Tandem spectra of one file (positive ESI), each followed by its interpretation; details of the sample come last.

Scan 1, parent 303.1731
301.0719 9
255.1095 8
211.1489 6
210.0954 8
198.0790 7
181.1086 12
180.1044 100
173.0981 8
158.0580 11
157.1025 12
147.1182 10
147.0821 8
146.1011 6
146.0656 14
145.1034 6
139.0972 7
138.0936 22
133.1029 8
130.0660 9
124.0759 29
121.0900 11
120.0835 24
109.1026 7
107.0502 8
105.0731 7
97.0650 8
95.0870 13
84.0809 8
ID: Tentative composition C17H23N2O3+. This scan alone may not settle the call. Some main peaks are unassigned, so the spectrum may be mixed. It comes off at 3.7 min.

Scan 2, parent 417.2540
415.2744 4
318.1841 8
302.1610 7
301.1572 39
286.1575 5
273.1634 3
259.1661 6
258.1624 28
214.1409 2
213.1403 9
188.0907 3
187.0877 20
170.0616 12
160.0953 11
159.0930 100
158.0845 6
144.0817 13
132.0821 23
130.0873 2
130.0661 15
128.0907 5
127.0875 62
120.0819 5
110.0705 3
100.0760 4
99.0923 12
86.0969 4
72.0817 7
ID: Likely formula C22H32N4O4 ([M+H]+, ion C22H33N4O4+). Class: Polypeptides. It comes off at 3.8 min.
Ranked candidates for C22H32N4O4 [M+H]+: CC(C)CC(NC(=O)C(Cc1c[nH]c2ccccc12)NC(=O)C(N)C(C)C)C(=O)O 8% | CCC(C)C(NC(=O)C(Cc1c[nH]c2ccccc12)NC(=O)C(N)C(C)C)C(=O)O 5% | none of these 87%
Peak formulas, by exact mass: 301.1572 = C17H21N2O3+ | 258.1624 = C15H20N3O+ | 213.1403 = C14H17N2+ | 187.0877 = C11H11N2O+ | 170.0616 = C11H8NO+ | 159.0930 = C10H11N2+ | 144.0817 = C10H10N+ | 132.0821 = C9H10N+ | 130.0661 = C9H8N+ | 127.0875 = C6H11N2O+ | 120.0819 = C8H10N+ | 99.0923 = C5H11N2+ | 72.0817 = C4H10N+

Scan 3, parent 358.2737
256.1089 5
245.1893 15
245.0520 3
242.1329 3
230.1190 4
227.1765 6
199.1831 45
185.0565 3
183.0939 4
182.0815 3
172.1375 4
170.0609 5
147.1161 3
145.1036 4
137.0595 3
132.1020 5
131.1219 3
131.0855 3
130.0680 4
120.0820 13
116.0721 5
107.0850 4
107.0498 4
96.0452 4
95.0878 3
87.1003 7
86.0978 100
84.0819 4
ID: Likely formula C18H35N3O4 ([M+H]+, ion C18H36N3O4+). It comes off at 3.7 min.
Ranked candidates for C18H35N3O4 [M+H]+: Leu-leu-leu, CC(C)CC(N)C(=O)NC(CC(C)C)C(=O)NC(CC(C)C)C(=O)O 15% | Ile-Ile-Ile, CCC(C)C(N)C(=O)NC(C(=O)NC(C(=O)O)C(C)CC)C(C)CC 4% | none of these 81%
Peak formulas, by exact mass: 245.1893 = C17H25O+ | 227.1765 = C12H23N2O2+ | 199.1831 = C11H23N2O+ | 183.0939 = C12H11N2+ | 170.0609 = C11H8NO+ | 132.1020 = C6H14NO2+ | 120.0820 = C8H10N+ | 116.0721 = C5H10NO2+ | 107.0498 = C7H7O+ | 96.0452 = C5H6NO+ | 86.0978 = C5H12N+

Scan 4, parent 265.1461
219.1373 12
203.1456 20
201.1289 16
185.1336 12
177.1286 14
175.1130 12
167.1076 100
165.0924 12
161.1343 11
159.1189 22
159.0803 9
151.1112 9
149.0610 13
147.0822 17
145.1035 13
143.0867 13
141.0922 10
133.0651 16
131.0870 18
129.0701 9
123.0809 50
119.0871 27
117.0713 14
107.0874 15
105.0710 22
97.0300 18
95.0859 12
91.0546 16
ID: Likely formula C15H20O4 ([M+H]+, ion C15H21O4+). It comes off at 3.8 min.
Peak formulas, by exact mass: 219.1373 = C14H19O2+ (CH2O2 lost) | 203.1456 = C14H19O+ (CH2O3 lost) | 201.1289 = C14H17O+ (CH2O2 + H2O lost) | 185.1336 = C14H17+ (CH4O4 lost) | 177.1286 = C12H17O+ (C3H4O3 lost) | 175.1130 = C12H15O+ (C3H6O3 lost) | 167.1076 = C10H15O2+ (C5H6O2 lost) | 165.0924 = C10H13O2+ | 161.1343 = C12H17+ | 159.1189 = C12H15+ | 159.0803 = C11H11O+ | 151.1112 = C10H15O+ | 149.0610 = C9H9O2+ | 147.0822 = C10H11O+ | 143.0867 = C11H11+ | 141.0922 = C8H13O2+ | 133.0651 = C9H9O+ | 131.0870 = C10H11+ | 129.0701 = C10H9+ | 123.0809 = C8H11O+ | 119.0871 = C9H11+ | 117.0713 = C9H9+ | 107.0874 = C8H11+ | 105.0710 = C8H9+ | 97.0300 = C5H5O2+ | 95.0859 = C7H11+ | 91.0546 = C7H7+

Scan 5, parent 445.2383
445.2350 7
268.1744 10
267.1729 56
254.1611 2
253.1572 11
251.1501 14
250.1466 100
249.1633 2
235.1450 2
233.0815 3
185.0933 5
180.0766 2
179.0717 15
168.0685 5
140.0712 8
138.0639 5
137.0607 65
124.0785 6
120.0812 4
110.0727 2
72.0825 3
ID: Likely formula C24H32N2O6 ([M+H]+, ion C24H33N2O6+). This scan alone may not settle the call. It comes off at 3.9 min.
Ranked candidates for C24H32N2O6 [M+H]+: JBIR-94, COc1cc(CCC(=O)NCCCCNC(=O)CCc2ccc(O)c(OC)c2)ccc1O 43% | none of these 57%
Peak formulas, by exact mass: 445.2350 = C24H33N2O6+ precursor | 185.0933 = C8H13N2O3+ | 179.0717 = C10H11O3+ | 140.0712 = C7H10NO2+ | 137.0607 = C8H9O2+

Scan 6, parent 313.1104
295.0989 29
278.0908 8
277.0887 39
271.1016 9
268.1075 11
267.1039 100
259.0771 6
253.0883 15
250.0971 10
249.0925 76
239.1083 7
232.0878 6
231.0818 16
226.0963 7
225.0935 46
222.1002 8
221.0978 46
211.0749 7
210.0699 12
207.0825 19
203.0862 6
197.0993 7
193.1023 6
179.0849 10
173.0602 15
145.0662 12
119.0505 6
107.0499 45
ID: Likely formula C18H16O5 ([M+H]+, ion C18H17O5+). It comes off at 3.8 min.
Peak formulas, by exact mass: 295.0989 = C18H15O4+ (H2O lost) | 277.0887 = C18H13O3+ (2 H2O lost) | 267.1039 = C17H15O3+ (CH2O2 lost) | 259.0771 = C18H11O2+ (3 H2O lost) | 253.0883 = C16H13O3+ (C2H4O2 lost) | 249.0925 = C17H13O2+ (CH2O2 + H2O lost) | 239.1083 = C16H15O2+ (C2H2O3 lost) | 231.0818 = C17H11O+ (CH6O4 lost) | 225.0935 = C15H13O2+ (C3H4O3 lost) | 221.0978 = C16H13O+ (C2H4O4 lost) | 211.0749 = C14H11O2+ | 207.0825 = C15H11O+ | 203.0862 = C16H11+ | 193.1023 = C15H13+ | 179.0849 = C14H11+ | 173.0602 = C11H9O2+ | 145.0662 = C10H9O+ | 119.0505 = C8H7O+ | 107.0499 = C7H7O+

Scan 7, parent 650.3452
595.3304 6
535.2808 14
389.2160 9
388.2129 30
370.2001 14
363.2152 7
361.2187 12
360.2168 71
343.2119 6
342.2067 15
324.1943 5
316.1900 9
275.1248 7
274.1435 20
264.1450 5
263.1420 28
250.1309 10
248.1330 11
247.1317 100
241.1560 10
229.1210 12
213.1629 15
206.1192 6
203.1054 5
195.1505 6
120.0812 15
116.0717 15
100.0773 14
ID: Likely formula C31H47N5O10 ([M+H]+, ion C31H48N5O10+). Class: Carboxylic acids and derivatives. It comes off at 3.7 min.
Peak formulas, by exact mass: 535.2808 = C26H39N4O8+ | 275.1248 = C11H19N2O6+ | 274.1435 = C16H20NO3+ | 241.1560 = C12H21N2O3+ | 213.1629 = C16H21+ | 206.1192 = C12H16NO2+ | 195.1505 = C11H19N2O+ | 120.0812 = C8H10N+ | 116.0717 = C5H10NO2+ | 100.0773 = C5H10NO+

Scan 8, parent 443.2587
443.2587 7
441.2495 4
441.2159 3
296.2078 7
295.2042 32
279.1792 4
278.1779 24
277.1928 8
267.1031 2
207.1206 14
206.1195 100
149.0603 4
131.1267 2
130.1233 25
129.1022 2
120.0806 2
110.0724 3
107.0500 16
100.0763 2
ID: Tentative composition C25H35N2O5+. This scan alone may not settle the call. It comes off at 3.8 min.
Ranked candidates for C25H34N2O5 [M+H]+: O=C(CCc1ccc(O)cc1)NCCCN(CCCCO)C(=O)CCc1ccc(O)cc1 (in silico) 10% | none of these 90%
Peak formulas, by exact mass: 443.2587 = C25H35N2O5+ precursor | 206.1195 = C12H16NO2+ | 130.1233 = C7H16NO+ | 107.0500 = C7H7O+

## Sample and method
Organism: Mus musculus
Mass spectrometer: maXis
Preparation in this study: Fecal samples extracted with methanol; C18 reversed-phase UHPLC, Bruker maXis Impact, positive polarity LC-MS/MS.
Study design: Fecal metabolomics of mice to study how APE1 protects the digestive tract from DNA damage initiated by bacterial infection. Mouse groups (wild type, heterozygous, and other genotypes) were sampled at several weeks.
Sample metadata: method: C18 RP-UHPLC, positive mode, maXis Impact; extract: methanol; material: feces
Title: SEED Mouse Fecal
Keywords: mouse, fecal, SEED
